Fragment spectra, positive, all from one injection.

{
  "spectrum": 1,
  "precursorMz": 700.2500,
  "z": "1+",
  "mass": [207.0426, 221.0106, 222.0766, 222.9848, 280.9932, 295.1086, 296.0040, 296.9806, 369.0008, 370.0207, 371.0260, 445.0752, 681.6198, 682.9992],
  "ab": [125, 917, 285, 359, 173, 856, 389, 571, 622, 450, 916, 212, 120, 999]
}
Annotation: Reads as siloxane background ion. This scan alone may not settle the call. It comes off at 1383 s.

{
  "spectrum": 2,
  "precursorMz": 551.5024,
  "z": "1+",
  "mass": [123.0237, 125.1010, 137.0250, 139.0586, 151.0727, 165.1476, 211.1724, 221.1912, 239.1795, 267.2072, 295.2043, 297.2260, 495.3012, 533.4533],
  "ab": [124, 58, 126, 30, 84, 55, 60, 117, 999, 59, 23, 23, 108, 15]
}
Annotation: Best ion formula, uncertain: C35H67O4+. It comes off at 1385 s.
Annotated peaks: 239.1795 C18H23+

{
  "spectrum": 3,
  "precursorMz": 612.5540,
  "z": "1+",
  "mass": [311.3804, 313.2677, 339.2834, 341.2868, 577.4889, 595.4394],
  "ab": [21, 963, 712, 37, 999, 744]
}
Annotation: Ion formula C37H74NO5+; adduct and structure open. Some main peaks are unassigned, so the spectrum may be mixed. It comes off at 1394 s.

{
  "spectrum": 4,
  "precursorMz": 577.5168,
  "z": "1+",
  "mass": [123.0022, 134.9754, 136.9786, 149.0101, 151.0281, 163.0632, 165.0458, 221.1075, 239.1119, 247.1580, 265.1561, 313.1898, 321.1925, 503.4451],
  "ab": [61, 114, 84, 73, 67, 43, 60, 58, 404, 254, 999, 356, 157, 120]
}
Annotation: Ion formula C37H69O4+; adduct and structure open. This scan alone may not settle the call. It comes off at 1394 s.

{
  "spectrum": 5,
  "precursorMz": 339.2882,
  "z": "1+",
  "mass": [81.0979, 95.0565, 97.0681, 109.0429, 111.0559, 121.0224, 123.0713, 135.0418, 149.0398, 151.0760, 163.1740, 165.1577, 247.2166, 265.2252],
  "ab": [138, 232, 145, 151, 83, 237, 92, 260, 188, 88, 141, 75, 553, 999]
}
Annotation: Ion formula C21H39O3+; adduct and structure open. This scan alone may not settle the call. Some main peaks are unassigned, so the spectrum may be mixed. It comes off at 1398 s.

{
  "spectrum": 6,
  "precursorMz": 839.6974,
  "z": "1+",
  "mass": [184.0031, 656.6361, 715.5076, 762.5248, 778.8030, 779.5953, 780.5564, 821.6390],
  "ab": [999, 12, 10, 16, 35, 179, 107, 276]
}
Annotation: Best ion formula, uncertain: C49H96N2O6P+. This scan alone may not settle the call. It comes off at 1399 s.

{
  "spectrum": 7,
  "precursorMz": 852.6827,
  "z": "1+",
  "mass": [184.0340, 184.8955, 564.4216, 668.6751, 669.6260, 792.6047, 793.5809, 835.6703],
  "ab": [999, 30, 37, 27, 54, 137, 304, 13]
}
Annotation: Best ion formula, uncertain: C50H95NO7P+. This scan alone may not settle the call. Some main peaks are unassigned, so the spectrum may be mixed. It comes off at 1400 s.

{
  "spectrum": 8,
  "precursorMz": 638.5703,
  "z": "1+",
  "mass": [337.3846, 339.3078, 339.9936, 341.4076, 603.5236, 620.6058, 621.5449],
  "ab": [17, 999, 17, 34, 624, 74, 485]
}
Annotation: Best ion formula, uncertain: C39H76NO5+. It comes off at 1404 s.

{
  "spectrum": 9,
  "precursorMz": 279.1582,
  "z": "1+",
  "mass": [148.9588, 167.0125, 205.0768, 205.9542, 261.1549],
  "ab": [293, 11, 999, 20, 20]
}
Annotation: Ion formula C16H23O4+; adduct and structure open. This scan alone may not settle the call. Some main peaks are unassigned, so the spectrum may be mixed. It comes off at 1404 s.

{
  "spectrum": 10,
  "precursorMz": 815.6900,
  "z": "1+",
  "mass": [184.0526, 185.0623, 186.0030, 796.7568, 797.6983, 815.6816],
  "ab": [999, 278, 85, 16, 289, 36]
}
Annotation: A weak lead: SM 42:2;O2, C47H93N2O6P, [M+H]+. What was isolated is the M+2 isotope of that ion. It comes off at 1406 s.

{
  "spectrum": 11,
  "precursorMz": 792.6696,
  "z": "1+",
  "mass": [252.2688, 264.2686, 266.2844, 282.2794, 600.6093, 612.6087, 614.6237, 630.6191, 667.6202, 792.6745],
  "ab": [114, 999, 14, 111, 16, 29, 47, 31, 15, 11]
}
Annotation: Likely the lipid HexCer 42:2;O2 (C48H91NO8, [M+H-H2O]+). It comes off at 1406 s.
Annotated peaks: 792.6745 C48H90NO7+ (precursor); 614.6237 C42H80NO+; 282.2794 C18H36NO+; 264.2686 C18H34N+; 252.2688 C17H34N+

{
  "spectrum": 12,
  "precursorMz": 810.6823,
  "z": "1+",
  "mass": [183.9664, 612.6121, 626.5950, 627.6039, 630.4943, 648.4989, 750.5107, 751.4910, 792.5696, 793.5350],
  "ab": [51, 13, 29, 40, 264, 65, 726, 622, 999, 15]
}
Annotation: Best ion formula, uncertain: C48H92NO8+. This scan alone may not settle the call. Some main peaks are unassigned, so the spectrum may be mixed. It comes off at 1408 s.

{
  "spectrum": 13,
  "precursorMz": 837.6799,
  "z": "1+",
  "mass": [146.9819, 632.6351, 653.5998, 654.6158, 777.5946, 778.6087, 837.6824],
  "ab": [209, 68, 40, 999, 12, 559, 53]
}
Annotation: Likely the lipid SM 42:1;O2 (C47H95N2O6P, [M+Na]+). It comes off at 1413 s.
Annotated peaks: 837.6824 C47H95N2NaO6P+ (precursor); 778.6087 C44H86NNaO6P+; 632.6351 C42H82NO2+; 146.9819 C2H5NaO4P+

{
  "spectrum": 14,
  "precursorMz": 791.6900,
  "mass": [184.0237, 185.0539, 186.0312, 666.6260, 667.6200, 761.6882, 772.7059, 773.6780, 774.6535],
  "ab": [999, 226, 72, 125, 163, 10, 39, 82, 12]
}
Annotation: Best ion formula, uncertain: C45H94N2O6P+. What was isolated is the M+2 isotope of that ion. It comes off at 1416 s.

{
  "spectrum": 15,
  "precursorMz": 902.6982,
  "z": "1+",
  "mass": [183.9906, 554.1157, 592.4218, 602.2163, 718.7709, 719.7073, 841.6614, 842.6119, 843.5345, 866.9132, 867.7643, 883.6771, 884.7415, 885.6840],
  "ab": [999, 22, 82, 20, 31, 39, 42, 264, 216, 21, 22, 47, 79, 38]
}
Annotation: Best ion formula, uncertain: C54H97NO7P+. This scan alone may not settle the call. It comes off at 1417 s.

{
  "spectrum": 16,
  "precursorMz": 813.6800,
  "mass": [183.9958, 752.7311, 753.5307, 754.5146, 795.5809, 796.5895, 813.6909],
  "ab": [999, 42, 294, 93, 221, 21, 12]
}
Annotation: Best ion formula, uncertain: C47H94N2O6P+. This scan alone may not settle the call. It comes off at 1420 s.

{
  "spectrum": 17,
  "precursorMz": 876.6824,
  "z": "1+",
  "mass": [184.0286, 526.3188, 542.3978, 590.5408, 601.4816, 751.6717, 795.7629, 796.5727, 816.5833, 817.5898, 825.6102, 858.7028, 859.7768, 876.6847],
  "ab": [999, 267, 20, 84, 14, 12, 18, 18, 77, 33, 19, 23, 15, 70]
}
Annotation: Best ion formula, uncertain: C52H95NO7P+. This scan alone may not settle the call. It comes off at 1423 s.
Annotated peaks: 876.6847 C52H95NO7P+ (precursor); 184.0286 C8H9O3P+•

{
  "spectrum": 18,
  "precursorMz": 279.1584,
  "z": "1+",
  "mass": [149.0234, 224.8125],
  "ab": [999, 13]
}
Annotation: C16H23O4+; most likely C16H22O4 as [M+H]+. No structure assigned. This scan alone may not settle the call. It comes off at 1425 s.
Annotated peaks: 149.0234 C8H5O3+
Structure candidates for C16H22O4 [M+H]+, most likely first: Dibutyl phthalate, CCCCOC(=O)c1ccccc1C(=O)OCCCC, p=0.25; Diisobutyl phthalate, CC(C)COC(=O)c1ccccc1C(=O)OCC(C)C, p=0.06; Octyl hydrogen phthalate, CCCCCCCCOC(=O)c1ccccc1C(=O)O, p=0.06; none of these, p=0.63

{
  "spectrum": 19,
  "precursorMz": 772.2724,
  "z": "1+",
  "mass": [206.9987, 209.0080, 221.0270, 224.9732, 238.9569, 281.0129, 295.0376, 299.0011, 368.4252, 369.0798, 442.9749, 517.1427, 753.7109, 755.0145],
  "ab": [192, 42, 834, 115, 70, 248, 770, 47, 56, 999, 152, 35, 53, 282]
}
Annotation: Reads as siloxane background ion. This scan alone may not settle the call. It comes off at 1427 s.

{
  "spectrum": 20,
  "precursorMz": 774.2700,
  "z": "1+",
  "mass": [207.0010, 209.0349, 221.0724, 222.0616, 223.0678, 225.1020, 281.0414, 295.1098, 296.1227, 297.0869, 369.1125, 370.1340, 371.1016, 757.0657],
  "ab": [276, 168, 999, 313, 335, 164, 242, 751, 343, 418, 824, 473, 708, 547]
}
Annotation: Reads as siloxane background ion. This scan alone may not settle the call. It comes off at 1427 s.

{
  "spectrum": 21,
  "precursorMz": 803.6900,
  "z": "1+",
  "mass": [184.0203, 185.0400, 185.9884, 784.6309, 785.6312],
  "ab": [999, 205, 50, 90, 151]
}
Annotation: Best ion formula, uncertain: C46H94N2O6P+. What was isolated is the M+2 isotope of that ion. It comes off at 1431 s.

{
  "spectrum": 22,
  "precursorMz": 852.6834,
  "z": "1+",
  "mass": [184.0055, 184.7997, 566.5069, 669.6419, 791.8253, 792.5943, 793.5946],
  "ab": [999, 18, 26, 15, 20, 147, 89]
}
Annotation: Best ion formula, uncertain: C50H95NO7P+. This scan alone may not settle the call. It comes off at 1434 s.

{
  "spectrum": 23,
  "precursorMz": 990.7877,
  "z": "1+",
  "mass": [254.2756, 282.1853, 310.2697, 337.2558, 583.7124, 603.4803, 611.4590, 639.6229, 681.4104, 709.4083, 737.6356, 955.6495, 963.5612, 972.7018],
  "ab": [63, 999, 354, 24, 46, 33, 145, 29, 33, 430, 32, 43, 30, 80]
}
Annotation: Best ion formula, uncertain: C59H109NO8P+. Likely class: Glycerophospholipids. It comes off at 1436 s.
Annotated peaks: 282.1853 C19H24NO+

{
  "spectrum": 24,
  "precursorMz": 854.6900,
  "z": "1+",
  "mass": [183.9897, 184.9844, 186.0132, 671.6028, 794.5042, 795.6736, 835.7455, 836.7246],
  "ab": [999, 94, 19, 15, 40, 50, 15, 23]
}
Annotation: Best ion formula, uncertain: C50H95NO7P+. What was isolated is the M+2 isotope of that ion. It comes off at 1437 s.

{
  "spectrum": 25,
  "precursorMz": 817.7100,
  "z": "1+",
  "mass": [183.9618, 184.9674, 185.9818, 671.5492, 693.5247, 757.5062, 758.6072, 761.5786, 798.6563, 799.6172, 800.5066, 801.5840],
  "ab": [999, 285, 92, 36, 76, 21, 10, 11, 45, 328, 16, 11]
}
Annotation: Best ion formula, uncertain: C47H98N2O6P+. This scan alone may not settle the call. Some main peaks are unassigned, so the spectrum may be mixed. It comes off at 1444 s.

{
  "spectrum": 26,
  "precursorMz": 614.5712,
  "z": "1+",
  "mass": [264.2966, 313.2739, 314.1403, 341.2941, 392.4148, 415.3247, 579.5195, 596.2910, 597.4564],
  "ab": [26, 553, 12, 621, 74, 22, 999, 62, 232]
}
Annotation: Best ion formula, uncertain: C37H76NO5+. This scan alone may not settle the call. It comes off at 1449 s.

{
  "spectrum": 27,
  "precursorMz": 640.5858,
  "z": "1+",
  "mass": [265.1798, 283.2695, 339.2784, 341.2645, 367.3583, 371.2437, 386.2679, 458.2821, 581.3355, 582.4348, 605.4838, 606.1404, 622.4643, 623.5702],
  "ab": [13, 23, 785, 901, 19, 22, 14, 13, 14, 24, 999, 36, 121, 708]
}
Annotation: Best ion formula, uncertain: C39H78NO5+. Some main peaks are unassigned, so the spectrum may be mixed. It comes off at 1453 s.

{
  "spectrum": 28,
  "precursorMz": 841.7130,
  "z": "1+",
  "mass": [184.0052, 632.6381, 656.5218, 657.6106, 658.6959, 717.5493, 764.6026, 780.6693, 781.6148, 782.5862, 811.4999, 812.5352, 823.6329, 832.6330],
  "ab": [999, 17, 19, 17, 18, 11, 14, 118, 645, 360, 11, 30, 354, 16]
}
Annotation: Ion formula C49H98N2O6P+; adduct and structure open. This scan alone may not settle the call. Some main peaks are unassigned, so the spectrum may be mixed. It comes off at 1456 s.

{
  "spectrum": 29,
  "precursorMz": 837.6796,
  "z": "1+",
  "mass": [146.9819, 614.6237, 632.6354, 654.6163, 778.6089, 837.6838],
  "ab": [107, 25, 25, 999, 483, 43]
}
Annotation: Likely the lipid SM 42:1;O2 (C47H95N2O6P, [M+Na]+). It comes off at 1458 s.
Annotated peaks: 837.6838 C47H95N2NaO6P+ (precursor); 778.6089 C44H86NNaO6P+; 146.9819 C2H5NaO4P+

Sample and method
Sample origin: Homo sapiens
Acquired on: LTQ Velos ETD
Preparation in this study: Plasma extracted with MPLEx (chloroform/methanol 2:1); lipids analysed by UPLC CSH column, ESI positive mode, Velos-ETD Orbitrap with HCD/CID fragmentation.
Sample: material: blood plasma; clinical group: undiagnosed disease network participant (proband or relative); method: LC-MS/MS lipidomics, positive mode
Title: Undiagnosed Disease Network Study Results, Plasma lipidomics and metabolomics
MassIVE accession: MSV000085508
